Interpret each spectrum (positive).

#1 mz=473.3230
81.0708, 54 = C6H9+
95.0855, 71 = C7H11+
107.0856, 60 = C8H11+
109.1014, 70 = C8H13+
119.0856, 62 = C9H11+
121.1014, 46 = C9H13+
133.1013, 56 = C10H13+
135.1188, 34
145.1013, 38 = C11H13+
147.1173, 49 = C11H15+
149.0963, 95 = C10H13O+
149.1328, 32 = C11H17+
159.1191, 64
161.1327, 64 = C12H17+
165.0909, 71 = C10H13O2+
171.1168, 36 = C13H15+
173.1327, 56 = C13H17+
175.1479, 37 = C13H19+
179.0707, 35 = C10H11O3+
350.1384, 100
427.3217, 39 = C28H43O3+ (loss of CH2O2)
473.3261, 33 = precursor
Which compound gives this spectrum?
C29H45O5+; most likely C29H44O5 as [M+H]+. No structure assigned. Retention 4.5 min.

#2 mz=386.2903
60.0812, 20 = C3H10N+
67.0546, 14 = C5H7+
69.0702, 5 = C5H9+
81.0700, 22 = C6H9+
83.0857, 25 = C6H11+
85.0285, 18 = C4H5O2+
95.0855, 71 = C7H11+
96.0890, 6
97.1012, 8 = C7H13+
107.0855, 5 = C8H11+
109.1013, 58 = C8H13+
110.1046, 7
121.1013, 5 = C9H13+
123.1170, 13 = C9H15+
144.1019, 6 = C7H14NO2+
165.1639, 20 = C12H21+
183.1745, 25 = C12H23O+
263.2005, 6
311.2001, 6
351.2323, 6
369.2421, 23
386.2902, 100 = precursor
What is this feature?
C21H40NO5+; most likely C21H39NO5 as [M+H]+. No structure assigned. Retention 4.5 min.

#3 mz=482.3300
75.0265, 100 = C3H7S+
92.0528, 30 = C3H10NS+
107.0855, 7 = C8H11+
126.0221, 17 = C2H8NO3S+
135.1170, 6 = C10H15+
147.1170, 7 = C11H15+
159.1168, 9 = C12H15+
161.1324, 8 = C12H17+
174.0948, 13 = C8H16NOS+
199.1485, 7 = C15H19+
201.1641, 8 = C15H21+
209.1326, 11 = C16H17+
213.1638, 12 = C16H21+
227.1434, 8 = C16H19O+
227.1789, 7 = C17H23+
319.2415, 13 = C24H31+
337.2520, 23 = C24H33O+
338.2553, 7
428.2984, 47 = C27H42NOS+ (loss of 3 H2O)
429.3019, 16
446.3091, 19 = C27H44NO2S+ (loss of 2 H2O)
464.2792, 10
Best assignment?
[M+H]+ of C27H47NO4S; a weak lead is CSCCNC(=O)CCC(C)C1CCC2C3C(O)CC4CC(O)CCC4(C)C3CC(O)C12C or something close to it. Class: Steroids and steroid derivatives. Retention 4.5 min.
Possible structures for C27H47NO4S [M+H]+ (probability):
40% CSCCNC(=O)CCC(C)C1CCC2C3C(O)CC4CC(O)CCC4(C)C3CC(O)C12C
13% CSCCNC(=O)CCC(C)C1CCC2C3C(O)C(O)C4CC(O)CCC4(C)C3CCC12C
47% none of these

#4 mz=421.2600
81.0700, 12 = C6H9+
93.0699, 19 = C7H9+
95.0856, 56 = C7H11+
107.0857, 13 = C8H11+
109.1013, 10 = C8H13+
119.0862, 9 = C9H11+
121.1014, 12 = C9H13+
126.0222, 15
133.1031, 9
139.0758, 12 = C8H11O2+
145.1012, 8 = C11H13+
157.1014, 9 = C12H13+
159.1169, 10 = C12H15+
199.1488, 16 = C15H19+
201.1641, 12 = C15H21+
321.2210, 17 = C23H29O+
339.2320, 100 = C23H31O2+ (loss of CH6O4)
340.2354, 30
357.2422, 62 = C23H33O3+ (loss of CH2O2 + H2O)
358.2455, 20
375.2529, 10 = C23H35O4+ (loss of CH2O2)
405.2633, 13
What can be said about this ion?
C24H37O6+; most likely C24H36O6 as [M+H]+. No structure assigned. Class: Steroids and steroid derivatives. Retention 4.5 min.

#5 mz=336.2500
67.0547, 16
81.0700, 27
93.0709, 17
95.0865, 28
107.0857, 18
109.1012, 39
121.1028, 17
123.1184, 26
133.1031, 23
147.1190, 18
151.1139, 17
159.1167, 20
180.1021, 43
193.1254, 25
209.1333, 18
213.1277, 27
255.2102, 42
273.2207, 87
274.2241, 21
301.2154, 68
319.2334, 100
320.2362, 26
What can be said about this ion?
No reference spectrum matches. No formula scored well. Low-mass fragments fit 109.1012 C8H13+, 107.0857 C8H11+, 95.0865 C7H11+, 93.0709 C7H9+, 81.0700 C6H9+, 67.0547 C5H7+. Retention 4.5 min.

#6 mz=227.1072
67.0551, 5 = C5H7+
81.0700, 13 = C6H9+
83.0864, 6
91.0542, 28 = C7H7+
93.0699, 7 = C7H9+
95.0867, 8 = C7H11+
103.0555, 6
105.0712, 6
117.0701, 32 = C9H9+
121.0651, 17 = C8H9O+
121.1029, 5
123.0445, 7 = C7H7O2+
129.0702, 7 = C10H9+ (loss of C5H6O2)
131.0860, 8 = C10H11+ (loss of C5H4O2)
135.0461, 6
143.0858, 7 = C11H11+ (loss of C4H4O2)
149.0599, 24 = C9H9O2+ (loss of C6H6)
149.1345, 5
167.0880, 8
194.0757, 5
212.0872, 7
227.1067, 100 = precursor
Which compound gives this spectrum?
Tentatively Pinosylvin methyl ether, COc1cc(O)cc(C=Cc2ccccc2)c1 (C15H14O2, [M+H]+). Retention 4.5 min.
Possible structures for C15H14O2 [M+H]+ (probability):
53% Pinosylvin methyl ether, COc1cc(O)cc(C=Cc2ccccc2)c1
4% C=C1C(OC)=CC(=O)C1C=Cc1ccccc1
3% 5-methoxy-2-[(E)-2-phenylethenyl]phenol, COc1ccc(C=Cc2ccccc2)c(O)c1
40% none of these

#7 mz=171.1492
55.0552, 7 = C4H7+
57.0707, 6 = C4H9+
69.0708, 5 = C5H9+
72.0447, 51 = C3H6NO+ (loss of C6H13N)
74.0610, 4 = C3H8NO+ (loss of C6H11N)
83.0857, 13 = C6H11+ (loss of C3H8N2O)
88.0758, 15 = C4H10NO+ (loss of C5H9N)
88.9537, 5
89.0710, 81 = C3H9N2O+ (loss of C6H10)
99.0041, 4
102.0916, 8 = C5H12NO+ (loss of C4H7N)
107.0865, 2
122.0194, 17
130.9682, 4
132.0040, 7
148.9777, 11
150.0144, 30
171.1493, 100 = precursor
What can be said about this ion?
Tentatively 3-Cyclohexyl-1,1-dimethylurea, CN(C)C(=O)NC1CCCCC1 (C9H18N2O, [M+H]+). Retention 4.5 min.
Possible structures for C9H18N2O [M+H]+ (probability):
62% 3-Cyclohexyl-1,1-dimethylurea, CN(C)C(=O)NC1CCCCC1
38% none of these

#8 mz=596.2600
124.0759, 7 = C7H10NO+
126.0221, 12 = C2H8NO3S+
180.1020, 100 = C10H14NO2+
181.1054, 28
182.1078, 5
208.0638, 4
209.1325, 3
303.1695, 23
304.1729, 14 = C18H26NOS+
305.1768, 7
319.2415, 3
337.2520, 7 = C24H33O+
462.2674, 10
463.2712, 3
464.2828, 9 = C22H42NO9+
What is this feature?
[M+H]+ of C26H45NO10S2; a weak lead is 3-Sulfocholyltaurine, CC(CCC(=O)NCCS(=O)(=O)O)C1CCC2C3C(O)CC4CC(OS(=O)(=O)O)CCC4(C)C3CC(O)C12C or something close to it. Class: Steroids and steroid derivatives. A better scan would help confirm this. Retention 4.5 min.
Possible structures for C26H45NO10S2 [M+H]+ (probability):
13% 3-Sulfocholyltaurine, CC(CCC(=O)NCCS(=O)(=O)O)C1CCC2C3C(O)CC4CC(OS(=O)(=O)O)CCC4(C)C3CC(O)C12C
8% CC(CCC(=O)NCCS(=O)(=O)O)C1CCC2C3C(OS(=O)(=O)O)CC4CC(O)CCC4(C)C3CC(O)C12C
3% CC(CCC(=O)NCCS(=O)(=O)O)C1CCC2C3C(OS(=O)(=O)O)C(O)C4CC(O)CCC4(C)C3CCC12C
76% none of these

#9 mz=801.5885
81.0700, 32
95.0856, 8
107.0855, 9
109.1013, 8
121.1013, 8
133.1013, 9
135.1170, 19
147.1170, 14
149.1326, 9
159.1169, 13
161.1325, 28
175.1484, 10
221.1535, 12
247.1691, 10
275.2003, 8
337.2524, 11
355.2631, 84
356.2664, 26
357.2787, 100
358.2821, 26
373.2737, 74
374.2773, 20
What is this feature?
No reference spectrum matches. No formula scored well. Low-mass fragments fit 161.1325 C12H17+, 159.1169 C12H15+, 149.1326 C11H17+, 147.1170 C11H15+, 135.1170 C10H15+, 133.1013 C10H13+, 121.1013 C9H13+, 109.1013 C8H13+, 107.0855 C8H11+, 95.0856 C7H11+, 81.0700 C6H9+. Retention 4.5 min.

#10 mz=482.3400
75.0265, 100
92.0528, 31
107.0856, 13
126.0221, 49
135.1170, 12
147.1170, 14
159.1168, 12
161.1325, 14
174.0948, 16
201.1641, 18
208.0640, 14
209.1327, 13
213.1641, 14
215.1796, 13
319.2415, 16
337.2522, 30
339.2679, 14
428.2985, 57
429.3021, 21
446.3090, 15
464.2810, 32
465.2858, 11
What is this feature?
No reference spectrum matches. No formula scored well. Low-mass fragments fit 161.1325 C12H17+, 159.1168 C12H15+, 147.1170 C11H15+, 135.1170 C10H15+, 107.0856 C8H11+. Retention 4.6 min.

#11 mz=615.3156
59.0496, 14 = C3H7O+
117.0912, 6 = C6H13O2+
126.0221, 3
146.0578, 13 = C7H9NNaO+
188.0684, 4 = C9H11NNaO2+
190.0840, 4
202.0842, 83 = C10H13NNaO2+
203.0875, 9
281.1623, 4
313.1515, 100
314.1546, 19
325.1518, 36
326.1549, 7
462.2687, 3
463.2709, 6
464.2696, 3
615.3155, 9 = precursor
What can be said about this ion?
[M+Na]+ of C33H44N4O6, probably Urobilinogen, CCC1=C(C)C(Cc2[nH]c(Cc3[nH]c(CC4NC(=O)C(C)=C4CC)c(C)c3CCC(=O)O)c(CCC(=O)O)c2C)NC1=O. Retention 4.6 min.
Possible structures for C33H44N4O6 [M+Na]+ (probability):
72% Urobilinogen, CCC1=C(C)C(Cc2[nH]c(Cc3[nH]c(CC4NC(=O)C(C)=C4CC)c(C)c3CCC(=O)O)c(CCC(=O)O)c2C)NC1=O
8% CCC1=C(C)C(Cc2[nH]c(Cc3[nH]c(CC4NC(=O)C(CC)=C4C)c(C)c3CCC(=O)O)c(CCC(=O)O)c2C)NC1=O
20% none of these

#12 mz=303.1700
124.0759, 23 = C7H10NO+
138.0918, 3
180.1021, 100 = C10H14NO2+
181.1056, 12
303.1728, 4 = precursor
Identity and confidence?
Tentative composition C17H23N2O3+. Retention 4.6 min.

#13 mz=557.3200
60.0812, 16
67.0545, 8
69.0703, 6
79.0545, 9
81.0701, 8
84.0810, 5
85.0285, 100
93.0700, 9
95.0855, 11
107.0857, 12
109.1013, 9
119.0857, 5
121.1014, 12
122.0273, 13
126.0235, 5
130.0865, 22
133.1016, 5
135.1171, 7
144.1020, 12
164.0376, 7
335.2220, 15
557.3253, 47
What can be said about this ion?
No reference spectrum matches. No formula scored well. Low-mass fragments fit 135.1171 C10H15+, 121.1014 C9H13+, 119.0857 C9H11+, 109.1013 C8H13+, 107.0857 C8H11+, 95.0855 C7H11+, 93.0700 C7H9+, 85.0285 C4H5O2+, 84.0810 C5H10N+, 81.0701 C6H9+, 79.0545 C6H7+, 69.0703 C5H9+, 67.0545 C5H7+, 60.0812 C3H10N+. Possible markers: 85.0285 (the acylcarnitine marker). Retention 4.6 min.

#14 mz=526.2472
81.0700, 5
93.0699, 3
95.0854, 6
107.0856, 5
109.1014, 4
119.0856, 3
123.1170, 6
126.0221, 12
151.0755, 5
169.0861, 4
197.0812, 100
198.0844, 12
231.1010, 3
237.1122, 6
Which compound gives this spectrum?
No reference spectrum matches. No formula scored well. Low-mass fragments fit 123.1170 C9H15+, 107.0856 C8H11+, 95.0854 C7H11+. Retention 4.6 min.

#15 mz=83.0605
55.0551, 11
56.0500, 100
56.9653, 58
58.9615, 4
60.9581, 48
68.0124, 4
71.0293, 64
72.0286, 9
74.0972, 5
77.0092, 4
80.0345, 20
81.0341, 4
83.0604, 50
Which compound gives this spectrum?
Ion formula C4H7N2+; adduct and structure open. A better scan would help confirm this. Some main peaks are unassigned, so the spectrum may be mixed. Retention 4.6 min.

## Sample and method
Species: Mus musculus
Mass spectrometer: Q Exactive
Preparation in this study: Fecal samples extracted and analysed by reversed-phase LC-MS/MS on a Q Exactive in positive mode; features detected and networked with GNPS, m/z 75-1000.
This injection: method: RPLC positive mode Q Exactive; genotype: Ldlr knockout; time: age 11.5 weeks; treatment: air (control); medium: high-fat diet; health: healthy; material: feces
Dataset: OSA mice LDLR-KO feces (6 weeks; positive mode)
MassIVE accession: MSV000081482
